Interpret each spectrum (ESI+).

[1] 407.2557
(169.0262, 100) = C4H10O5P+
(112.9999, 41) = CH6O4P+
(89.0597, 14) = C4H9O2+
(149.0968, 4)
(71.0859, 4)
What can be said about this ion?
C20H40O6P+; most likely C20H39O6P as [M+H]+. No structure assigned. (p = 0.80). Eluted at 6.9 min.
Structure candidates, most likely first: CCCCCCCCCCCCCCCC(=O)OCC1COP(=O)(OC)O1 as [M+H]+ (in silico) 0.16; CCCCCCCCCCCCCCCC(=O)OCC(O)COP(=O)(O)OC as [M+H-H2O]+ 0.09; something else 0.75

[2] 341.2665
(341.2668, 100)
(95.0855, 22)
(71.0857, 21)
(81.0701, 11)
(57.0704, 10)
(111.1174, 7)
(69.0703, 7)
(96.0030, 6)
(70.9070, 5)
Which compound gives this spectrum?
Small ions: 111.1174 C8H15+, 95.0855 C7H11+, 81.0701 C6H9+, 71.0857 C5H11+, 69.0703 C5H9+, 57.0704 C4H9+. Formula candidates: C18H38NaO4+, score 0.18. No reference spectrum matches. Eluted at 6.9 min.

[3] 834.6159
(89.0599, 100) = C4H9O2+
(133.0860, 59) = C6H13O3+
(177.1126, 18) = C8H17O4+
(87.0442, 16) = C4H7O2+
(363.8923, 3)
(355.2370, 3)
(222.1070, 3)
(831.8483, 3)
(186.0133, 3)
(350.9507, 3)
(205.8151, 3)
Which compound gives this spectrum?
[M+NH4]+ of C41H84O15; a weak lead is CCCCCCCCCCCCCOCCOCCOCCOCCOCCOCCOCCOCCOCCOCCOCCOCCOCCOCCO or something close to it. (p = 0.67). Eluted at 7.0 min.
Structure candidates for C41H84O15 [M+NH4]+, most likely first: CCCCCCCCCCCCCOCCOCCOCCOCCOCCOCCOCCOCCOCCOCCOCCOCCOCCOCCO 0.67; something else 0.33

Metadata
Species: Mus musculus
Acquired on: Q Exactive
Preparation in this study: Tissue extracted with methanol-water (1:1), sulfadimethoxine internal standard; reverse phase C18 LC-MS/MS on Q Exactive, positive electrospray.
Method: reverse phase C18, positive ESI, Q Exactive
Extract: methanol-water (1:1)
Material: colon
Data set: ABX 3D Mouse Plates 1-16
Keywords: 3DMouse
